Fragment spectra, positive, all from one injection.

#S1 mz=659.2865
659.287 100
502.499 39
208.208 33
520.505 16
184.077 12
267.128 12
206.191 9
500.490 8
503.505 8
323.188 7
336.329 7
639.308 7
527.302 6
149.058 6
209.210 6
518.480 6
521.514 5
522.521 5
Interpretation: Formula: undetermined. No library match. It comes off at 7.6 min.

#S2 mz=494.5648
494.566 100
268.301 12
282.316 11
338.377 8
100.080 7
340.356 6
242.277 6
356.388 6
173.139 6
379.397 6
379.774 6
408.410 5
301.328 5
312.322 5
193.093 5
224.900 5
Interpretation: Best ion formula, uncertain: C34H72N+. It comes off at 9.6 min.

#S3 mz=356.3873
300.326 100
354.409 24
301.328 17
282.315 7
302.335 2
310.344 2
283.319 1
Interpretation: Mass differences fit C4H8 to 300.326. Candidate ion formulas, none certain: C23H50NO+ 0.64. The first would be C23H49NO as [M+H]+. Assuming C23H50NO+: peaks explained: 300.326 C19H42NO+, 282.315 C19H40N+. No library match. It comes off at 11.0 min.

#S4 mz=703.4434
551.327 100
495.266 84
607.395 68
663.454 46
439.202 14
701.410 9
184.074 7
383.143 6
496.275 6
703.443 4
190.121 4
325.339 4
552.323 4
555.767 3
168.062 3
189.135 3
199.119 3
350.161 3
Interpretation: Best ion formula, uncertain: C42H65NaO5P+. Estimated probability 0.87. It comes off at 10.3 min.
Assigned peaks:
- 439.202 C24H33NaO4P+
- 551.327 C32H49NaO4P+ (loss of C10H16O)
- 703.443 C42H65NaO5P+ (precursor)

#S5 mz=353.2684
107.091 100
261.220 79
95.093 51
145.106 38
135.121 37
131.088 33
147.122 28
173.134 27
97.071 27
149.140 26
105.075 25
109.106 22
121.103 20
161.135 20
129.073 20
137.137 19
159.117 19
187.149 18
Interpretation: The ion is C21H37O4+. Some main peaks are unassigned, so the spectrum may be mixed. It comes off at 6.8 min.

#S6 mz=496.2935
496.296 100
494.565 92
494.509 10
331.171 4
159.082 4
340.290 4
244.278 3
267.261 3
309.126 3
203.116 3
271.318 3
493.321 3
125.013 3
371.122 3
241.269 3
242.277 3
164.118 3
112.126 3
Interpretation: Best ion formula, uncertain: C28H44NNaO3P+. This ion alone may not settle the call. It comes off at 7.8 min.

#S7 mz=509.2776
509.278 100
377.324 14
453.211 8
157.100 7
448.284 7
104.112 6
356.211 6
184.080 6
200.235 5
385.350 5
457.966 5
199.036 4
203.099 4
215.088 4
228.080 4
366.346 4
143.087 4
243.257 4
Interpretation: Best ion formula, uncertain: C29H43NaO4P+. This ion alone may not settle the call. It comes off at 6.8 min.

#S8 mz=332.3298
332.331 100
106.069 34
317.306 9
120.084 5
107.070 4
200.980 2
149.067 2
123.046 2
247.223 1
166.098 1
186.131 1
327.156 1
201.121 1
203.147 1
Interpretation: The ion is C23H42N+. This scan alone may not settle the call. It comes off at 9.3 min.

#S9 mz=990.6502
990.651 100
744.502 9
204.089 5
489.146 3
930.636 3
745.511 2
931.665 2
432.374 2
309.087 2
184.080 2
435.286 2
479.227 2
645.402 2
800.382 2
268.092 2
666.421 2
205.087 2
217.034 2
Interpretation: Mass differences fit C2H4O2 to 930.636. Formula: undetermined. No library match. It comes off at 7.2 min.

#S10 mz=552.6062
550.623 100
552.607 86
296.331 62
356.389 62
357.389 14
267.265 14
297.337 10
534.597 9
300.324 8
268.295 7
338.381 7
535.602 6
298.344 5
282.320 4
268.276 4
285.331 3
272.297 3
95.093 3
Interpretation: Best ion formula, uncertain: C37H78NO+. It comes off at 11.8 min.

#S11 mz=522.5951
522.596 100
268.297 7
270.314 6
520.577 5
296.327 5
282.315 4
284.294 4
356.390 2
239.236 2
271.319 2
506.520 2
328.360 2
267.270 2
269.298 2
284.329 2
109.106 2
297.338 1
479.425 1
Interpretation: Best ion formula, uncertain: C36H76N+. It comes off at 9.8 min.

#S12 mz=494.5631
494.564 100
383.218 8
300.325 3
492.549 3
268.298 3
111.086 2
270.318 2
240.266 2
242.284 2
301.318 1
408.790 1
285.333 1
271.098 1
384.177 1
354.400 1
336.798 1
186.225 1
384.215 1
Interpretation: Best ion formula, uncertain: C34H72N+. This scan alone may not settle the call. It comes off at 9.0 min.

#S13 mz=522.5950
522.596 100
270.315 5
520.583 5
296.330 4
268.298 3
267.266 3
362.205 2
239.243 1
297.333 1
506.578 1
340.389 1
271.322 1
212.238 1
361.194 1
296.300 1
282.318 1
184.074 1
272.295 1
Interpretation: Best ion formula, uncertain: C36H76N+. It comes off at 8.5 min.

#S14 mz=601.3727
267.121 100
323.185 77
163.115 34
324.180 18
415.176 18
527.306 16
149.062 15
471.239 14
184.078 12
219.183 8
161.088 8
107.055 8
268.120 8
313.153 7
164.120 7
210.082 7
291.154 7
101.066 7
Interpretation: Formula: undetermined. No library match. It comes off at 7.5 min.

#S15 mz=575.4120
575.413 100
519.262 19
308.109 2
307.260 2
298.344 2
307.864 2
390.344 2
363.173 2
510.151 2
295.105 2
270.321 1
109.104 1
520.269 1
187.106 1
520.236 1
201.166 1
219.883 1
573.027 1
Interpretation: Best ion formula, uncertain: C29H60NaO9+. This ion alone may not settle the call. It comes off at 7.0 min.

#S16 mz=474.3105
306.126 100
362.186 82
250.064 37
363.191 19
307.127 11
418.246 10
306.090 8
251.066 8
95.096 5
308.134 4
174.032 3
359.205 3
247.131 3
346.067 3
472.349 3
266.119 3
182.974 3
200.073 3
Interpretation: Candidate ion formulas, none certain: C30H40N3O2+ 0.15. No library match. It comes off at 7.9 min.

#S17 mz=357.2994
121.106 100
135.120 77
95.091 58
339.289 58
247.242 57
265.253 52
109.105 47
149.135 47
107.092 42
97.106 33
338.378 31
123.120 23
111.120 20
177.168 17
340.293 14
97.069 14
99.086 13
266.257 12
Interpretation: The ion is C21H41O4+. Some main peaks are unassigned, so the spectrum may be mixed. It comes off at 7.3 min.

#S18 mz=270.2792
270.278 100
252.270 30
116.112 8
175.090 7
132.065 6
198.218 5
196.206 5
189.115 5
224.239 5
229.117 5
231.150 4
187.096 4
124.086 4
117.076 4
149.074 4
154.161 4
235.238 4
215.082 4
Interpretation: Best ion formula, uncertain: C17H36NO+. It comes off at 8.3 min.

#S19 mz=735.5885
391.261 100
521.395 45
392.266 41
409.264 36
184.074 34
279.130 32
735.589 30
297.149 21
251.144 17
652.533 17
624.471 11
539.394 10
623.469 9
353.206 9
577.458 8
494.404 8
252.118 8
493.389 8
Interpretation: Candidate ion formulas, none certain: C43H79N2O7+ 0.09. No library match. It comes off at 9.7 min.

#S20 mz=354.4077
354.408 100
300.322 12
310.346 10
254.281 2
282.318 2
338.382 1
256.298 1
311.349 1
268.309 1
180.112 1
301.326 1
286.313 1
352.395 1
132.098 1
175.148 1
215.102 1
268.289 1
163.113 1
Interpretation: Best ion formula, uncertain: C24H52N+. It comes off at 10.9 min.

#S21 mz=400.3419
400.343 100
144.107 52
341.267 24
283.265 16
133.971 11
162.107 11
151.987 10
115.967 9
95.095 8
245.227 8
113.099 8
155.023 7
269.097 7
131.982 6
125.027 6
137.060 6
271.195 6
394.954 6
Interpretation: The ion is C23H46NO4+. It comes off at 6.4 min.

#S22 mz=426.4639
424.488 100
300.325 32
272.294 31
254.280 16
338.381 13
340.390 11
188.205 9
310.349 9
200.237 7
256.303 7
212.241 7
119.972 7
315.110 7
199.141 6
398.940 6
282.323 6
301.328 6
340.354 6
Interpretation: Best ion formula, uncertain: C28H60NO+. This scan alone may not settle the call. It comes off at 11.1 min.

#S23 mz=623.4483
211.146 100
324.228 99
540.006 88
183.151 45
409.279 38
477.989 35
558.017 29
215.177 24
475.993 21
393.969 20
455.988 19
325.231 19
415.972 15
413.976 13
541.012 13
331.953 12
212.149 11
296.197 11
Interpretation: Tentatively CCC(C)C(NC(=O)C1CCCN1)C(=O)NC(CC(C)C)C(=O)NC(C)(C)C(=O)N1CCCC1C(=O)NC(CO)CC(C)C or a related isomer (C32H58N6O6, [M+H]+). Estimated probability 0.50. It comes off at 6.4 min.
Possible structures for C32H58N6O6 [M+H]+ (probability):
- 0.20 CCC(C)C(NC(=O)C1CCCN1)C(=O)NC(CC(C)C)C(=O)NC(C)(C)C(=O)N1CCCC1C(=O)NC(CO)CC(C)C
- 0.80 other
Assigned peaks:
- 183.151 C10H19N2O+
- 211.146 C11H19N2O2+
- 215.177 C11H23N2O2+
- 296.197 C15H26N3O3+
- 409.279 C16H37N6O6+

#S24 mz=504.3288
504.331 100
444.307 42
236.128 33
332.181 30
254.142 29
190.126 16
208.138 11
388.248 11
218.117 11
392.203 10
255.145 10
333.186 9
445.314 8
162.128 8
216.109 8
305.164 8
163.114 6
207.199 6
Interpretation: Best ion formula, uncertain: C27H47NNaO6+. It comes off at 7.6 min.

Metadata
Sample origin: Trachymyrmex septentrionalis
Acquired on: impact
Extract: dichloromethane-methanol 2:1
Treatment: Trichoderma sp. JKS1879
Material: ant
Dataset: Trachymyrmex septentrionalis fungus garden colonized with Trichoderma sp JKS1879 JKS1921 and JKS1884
